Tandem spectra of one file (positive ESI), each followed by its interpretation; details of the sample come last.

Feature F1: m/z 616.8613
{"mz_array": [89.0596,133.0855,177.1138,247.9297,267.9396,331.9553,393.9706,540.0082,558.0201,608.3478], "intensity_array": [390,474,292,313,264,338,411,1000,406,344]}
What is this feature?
Reads as inorganic or metal-containing ion. (p = 0.80). Retention time: 3.3 min.

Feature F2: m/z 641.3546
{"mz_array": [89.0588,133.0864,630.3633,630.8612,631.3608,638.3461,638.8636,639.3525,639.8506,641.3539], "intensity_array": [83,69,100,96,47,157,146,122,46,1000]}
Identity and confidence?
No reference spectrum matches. No confident formula. Low-mass fragments fit 133.0864 C6H13O3+, 89.0588 C4H9O2+. Commonly read as 133.0864 (polyethylene glycol unit), 89.0588 (polyethylene glycol unit), though other structures fit. Retention time: 3.4 min.

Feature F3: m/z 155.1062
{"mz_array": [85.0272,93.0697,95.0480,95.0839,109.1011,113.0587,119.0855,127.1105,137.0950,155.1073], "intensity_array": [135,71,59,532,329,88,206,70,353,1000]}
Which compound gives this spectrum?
Likely formula C9H14O2 ([M+H]+, ion C9H15O2+). A better scan would help confirm this. (p = 0.86). Retention time: 3.4 min.
Peak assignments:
  93.0697 C7H9+ (C2H6O2 lost)
  95.0480 C6H7O+ (C3H8O lost)
  109.1011 C8H13+ (CH2O2 lost)
  113.0587 C6H9O2+ (C3H6 lost)
  119.0855 C9H11+ (2 H2O lost)
  137.0950 C9H13O+ (H2O lost)
  155.1073 precursor
Ranked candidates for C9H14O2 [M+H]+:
  5-pent-1-enyloxolan-2-one, CCCC=CC1CCC(=O)O1, p=0.13
  5-(3-methylbut-1-enyl)oxolan-2-one, CC(C)C=CC1CCC(=O)O1, p=0.04
  other, p=0.83

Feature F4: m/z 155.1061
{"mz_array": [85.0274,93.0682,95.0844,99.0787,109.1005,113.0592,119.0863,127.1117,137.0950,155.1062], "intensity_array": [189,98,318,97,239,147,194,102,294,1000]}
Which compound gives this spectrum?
Tentative composition C9H15O2+. A better scan would help confirm this. (p = 0.86). Retention time: 3.4 min.
Peak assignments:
  85.0274 C4H5O2+ (C5H10 lost)
  95.0844 C7H11+ (C2H4O2 lost)
  109.1005 C8H13+ (CH2O2 lost)
  113.0592 C6H9O2+ (C3H6 lost)
  119.0863 C9H11+ (2 H2O lost)
  127.1117 C8H15O+ (CO lost)
  137.0950 C9H13O+ (H2O lost)
  155.1062 precursor

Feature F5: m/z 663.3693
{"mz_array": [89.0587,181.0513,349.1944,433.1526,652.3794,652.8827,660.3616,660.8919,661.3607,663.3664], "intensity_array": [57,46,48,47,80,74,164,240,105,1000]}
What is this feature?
Tentative composition C34H56NaO11+. This ion alone may not settle the call. Retention time: 3.4 min.

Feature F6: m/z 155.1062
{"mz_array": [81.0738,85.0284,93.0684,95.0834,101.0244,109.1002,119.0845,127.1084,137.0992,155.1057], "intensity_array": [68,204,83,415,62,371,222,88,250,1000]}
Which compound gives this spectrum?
Composition C9H15O2+; not identified further. A better scan would help confirm this. Retention time: 3.4 min.

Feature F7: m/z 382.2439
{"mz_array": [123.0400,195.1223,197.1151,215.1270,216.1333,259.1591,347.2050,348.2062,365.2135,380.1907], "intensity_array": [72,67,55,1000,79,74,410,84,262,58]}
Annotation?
Tentative composition C17H36NO8+. This ion alone may not settle the call. Much of the strong signal is not assigned to this ion. Retention time: 3.4 min.

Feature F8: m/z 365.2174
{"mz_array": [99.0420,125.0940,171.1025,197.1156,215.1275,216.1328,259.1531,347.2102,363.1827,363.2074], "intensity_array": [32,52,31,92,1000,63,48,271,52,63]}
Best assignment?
Tentative composition C17H33O8+. This ion alone may not settle the call. (p = 0.51). Retention time: 3.4 min.
Peak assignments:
  215.1275 C11H19O4+
  259.1531 C13H23O5+
